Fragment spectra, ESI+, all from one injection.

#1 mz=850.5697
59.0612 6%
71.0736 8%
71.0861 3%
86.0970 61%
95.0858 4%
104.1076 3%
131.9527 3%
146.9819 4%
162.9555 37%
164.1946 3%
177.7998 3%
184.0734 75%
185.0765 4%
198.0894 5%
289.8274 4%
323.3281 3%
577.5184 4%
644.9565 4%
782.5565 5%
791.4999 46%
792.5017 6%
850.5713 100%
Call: Probably PC 38:3, C46H86NO8P, as [M+K]+. Another ion of the same compound would help confirm this. Estimated probability 0.79. Eluted at 9.5 min.
Annotated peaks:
  850.5713 = precursor
  791.4999 = C43H77KO8P+
  577.5184 = C37H69O4+
  162.9555 = C2H5KO4P+
  104.1076 = C5H14NO+
  95.0858 = C7H11+
  86.0970 = C5H12N+
  71.0861 = C5H11+

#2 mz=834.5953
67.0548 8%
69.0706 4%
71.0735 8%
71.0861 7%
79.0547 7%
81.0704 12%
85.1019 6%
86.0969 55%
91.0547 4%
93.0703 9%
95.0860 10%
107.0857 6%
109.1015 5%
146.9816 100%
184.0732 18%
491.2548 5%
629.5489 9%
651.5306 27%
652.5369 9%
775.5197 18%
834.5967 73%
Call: Likely formula C46H86NO8P ([M+Na]+, ion C46H86NNaO8P+). Estimated probability 0.84. Eluted at 9.5 min.
Annotated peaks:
  834.5967 = precursor
  491.2548 = C25H41NaO6P+
  146.9816 = C2H5NaO4P+
  109.1015 = C8H13+
  107.0857 = C8H11+
  95.0860 = C7H11+
  93.0703 = C7H9+
  91.0547 = C7H7+
  86.0969 = C5H12N+
  85.1019 = C6H13+
  81.0704 = C6H9+
  79.0547 = C6H7+
  71.0861 = C5H11+
  69.0706 = C5H9+
  67.0548 = C5H7+

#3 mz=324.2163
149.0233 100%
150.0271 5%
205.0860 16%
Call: Tentatively 2-O-(3-methylbutyl) 1-O-pentyl benzene-1,2-dicarboxylate, CCCCCOC(=O)c1ccccc1C(=O)OCCC(C)C or a related isomer (C18H26O4, [M+NH4]+). Estimated probability 0.51. Eluted at 9.6 min.
Annotated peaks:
  149.0233 = C8H5O3+

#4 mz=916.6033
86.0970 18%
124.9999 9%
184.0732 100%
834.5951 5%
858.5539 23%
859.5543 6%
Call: Ion formula probably C52H87NO10P+. Estimated probability 0.65. Eluted at 9.6 min.
Annotated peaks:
  184.0732 = C5H15NO4P+
  124.9999 = C2H6O4P+
  86.0970 = C5H12N+

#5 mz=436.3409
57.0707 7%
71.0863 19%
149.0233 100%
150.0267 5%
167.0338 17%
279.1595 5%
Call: Likely formula C26H42O4 ([M+NH4]+, ion C26H46NO4+). Estimated probability 0.93. Eluted at 9.6 min.
Annotated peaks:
  279.1595 = C16H23O4+
  167.0338 = C8H7O4+
  149.0233 = C8H5O3+
  71.0863 = C5H11+
  57.0707 = C4H9+
Candidates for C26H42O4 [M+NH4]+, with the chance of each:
  Dinonyl phthalate, CCCCCCCCCOC(=O)c1ccccc1C(=O)OCCCCCCCCC: 11%
  Octyl decyl phthalate, CCCCCCCCCCOC(=O)c1ccccc1C(=O)OCCCCCCCC: 5%
  1-O-heptyl 2-O-undecyl benzene-1,2-dicarboxylate, CCCCCCCCCCCOC(=O)c1ccccc1C(=O)OCCCCCCC: 4%
  bis(2-ethylheptyl) benzene-1,2-dicarboxylate, CCCCCC(CC)COC(=O)c1ccccc1C(=O)OCC(CC)CCCCC: 3%
  not listed: 77%

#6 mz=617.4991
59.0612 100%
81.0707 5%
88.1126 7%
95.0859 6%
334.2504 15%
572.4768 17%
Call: Low-mass fragments fit 95.0859 C7H11+, 88.1126 C5H14N+, 81.0707 C6H9+, 59.0612 C2H7N2+. Eluted at 9.6 min.

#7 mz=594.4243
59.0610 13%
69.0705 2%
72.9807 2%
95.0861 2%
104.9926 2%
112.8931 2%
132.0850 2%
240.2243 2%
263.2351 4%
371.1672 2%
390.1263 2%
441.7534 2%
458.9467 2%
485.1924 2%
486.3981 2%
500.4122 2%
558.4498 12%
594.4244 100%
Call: Precursor loses HCl to 558.4498. Low-mass fragments fit 95.0861 C7H11+, 69.0705 C5H9+, 59.0610 C2H7N2+. Eluted at 9.6 min.

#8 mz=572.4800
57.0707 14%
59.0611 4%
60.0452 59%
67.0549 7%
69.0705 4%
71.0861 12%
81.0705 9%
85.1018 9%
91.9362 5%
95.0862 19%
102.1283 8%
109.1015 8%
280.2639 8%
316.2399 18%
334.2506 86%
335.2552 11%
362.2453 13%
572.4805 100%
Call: Low-mass fragments fit 109.1015 C8H13+, 102.1283 C6H16N+, 95.0862 C7H11+, 85.1018 C6H13+, 81.0705 C6H9+, 71.0861 C5H11+, 67.0549 C5H7+, 60.0452 C2H6NO+, 57.0707 C4H9+. Candidate ion formulas, none certain: C33H67NO4P+ (score 0.08, explains 89%). Eluted at 9.7 min.

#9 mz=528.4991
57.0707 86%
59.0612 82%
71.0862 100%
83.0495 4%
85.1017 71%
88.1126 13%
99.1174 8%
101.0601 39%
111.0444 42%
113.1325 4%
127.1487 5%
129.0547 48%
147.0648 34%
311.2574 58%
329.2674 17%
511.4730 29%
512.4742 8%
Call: Likely formula C32H62O4 ([M+NH4]+, ion C32H66NO4+). Class: Fatty Acyls. Estimated probability 0.90. Eluted at 9.7 min.
Annotated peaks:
  511.4730 = C32H63O4+
  147.0648 = C6H11O4+
  129.0547 = C6H9O3+
  127.1487 = C9H19+
  113.1325 = C8H17+
  111.0444 = C6H7O2+
  101.0601 = C5H9O2+
  99.1174 = C7H15+
  85.1017 = C6H13+
  83.0495 = C5H7O+
  71.0862 = C5H11+
  57.0707 = C4H9+
Candidates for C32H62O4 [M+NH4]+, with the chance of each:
  bis(11-methyldodecyl) hexanedioate, CC(C)CCCCCCCCCCOC(=O)CCCCC(=O)OCCCCCCCCCCC(C)C: 16%
  ditridecyl hexanedioate, CCCCCCCCCCCCCOC(=O)CCCCC(=O)OCCCCCCCCCCCCC: 12%
  not listed: 72%

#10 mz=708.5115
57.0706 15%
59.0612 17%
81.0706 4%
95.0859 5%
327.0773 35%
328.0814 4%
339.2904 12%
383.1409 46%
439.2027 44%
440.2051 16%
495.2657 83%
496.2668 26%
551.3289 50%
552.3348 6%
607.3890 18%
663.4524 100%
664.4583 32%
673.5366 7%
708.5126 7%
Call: Low-mass fragments fit 95.0859 C7H11+, 59.0612 C2H7N2+, 57.0706 C4H9+. Eluted at 9.7 min.

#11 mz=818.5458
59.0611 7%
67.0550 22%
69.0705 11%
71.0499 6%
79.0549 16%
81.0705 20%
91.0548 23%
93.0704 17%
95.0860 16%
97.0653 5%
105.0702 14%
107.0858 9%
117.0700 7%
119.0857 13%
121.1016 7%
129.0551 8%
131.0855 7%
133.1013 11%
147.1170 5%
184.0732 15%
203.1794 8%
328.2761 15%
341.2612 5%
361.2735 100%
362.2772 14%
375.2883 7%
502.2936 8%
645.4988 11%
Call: Low-mass fragments fit 147.1170 C11H15+, 133.1013 C10H13+, 131.0855 C10H11+, 129.0551 C6H9O3+, 121.1016 C9H13+, 119.0857 C9H11+, 117.0700 C9H9+, 107.0858 C8H11+, 105.0702 C8H9+, 97.0653 C6H9O+, 95.0860 C7H11+, 93.0704 C7H9+, 91.0548 C7H7+, 81.0705 C6H9+, 79.0549 C6H7+, 71.0499 C4H7O+, 69.0705 C5H9+, 67.0550 C5H7+, 59.0611 C2H7N2+. Often a marker: 91.0548 (benzyl or tropylium); isomers are possible. Eluted at 9.7 min.

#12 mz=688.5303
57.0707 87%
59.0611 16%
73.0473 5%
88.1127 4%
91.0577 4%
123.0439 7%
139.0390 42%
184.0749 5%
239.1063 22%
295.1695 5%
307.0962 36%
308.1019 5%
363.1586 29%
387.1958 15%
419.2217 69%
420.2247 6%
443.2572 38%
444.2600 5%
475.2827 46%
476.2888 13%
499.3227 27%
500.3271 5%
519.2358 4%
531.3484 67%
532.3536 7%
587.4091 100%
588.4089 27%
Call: Low-mass fragments fit 59.0611 C2H7N2+, 57.0707 C4H9+. Eluted at 9.8 min.

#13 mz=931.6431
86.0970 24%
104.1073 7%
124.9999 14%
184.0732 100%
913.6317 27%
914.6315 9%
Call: Low-mass fragments fit 104.1073 C5H14NO+, 86.0970 C5H12N+. Eluted at 9.8 min.

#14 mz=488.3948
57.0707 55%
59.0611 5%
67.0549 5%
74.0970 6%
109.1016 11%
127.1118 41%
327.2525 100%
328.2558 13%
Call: Ion formula probably C27H54NO6+. Eluted at 9.8 min.
Annotated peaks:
  327.2525 = C19H35O4+
  127.1118 = C8H15O+
  109.1016 = C8H13+
  67.0549 = C5H7+
  57.0707 = C4H9+

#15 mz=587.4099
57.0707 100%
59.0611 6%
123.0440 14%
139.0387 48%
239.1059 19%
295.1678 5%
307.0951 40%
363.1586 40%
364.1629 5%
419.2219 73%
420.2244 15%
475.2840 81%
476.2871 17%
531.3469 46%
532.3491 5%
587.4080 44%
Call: Low-mass fragments fit 59.0611 C2H7N2+, 57.0707 C4H9+. Eluted at 9.8 min.

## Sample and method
Organism or sample type: Homo sapiens
Preparation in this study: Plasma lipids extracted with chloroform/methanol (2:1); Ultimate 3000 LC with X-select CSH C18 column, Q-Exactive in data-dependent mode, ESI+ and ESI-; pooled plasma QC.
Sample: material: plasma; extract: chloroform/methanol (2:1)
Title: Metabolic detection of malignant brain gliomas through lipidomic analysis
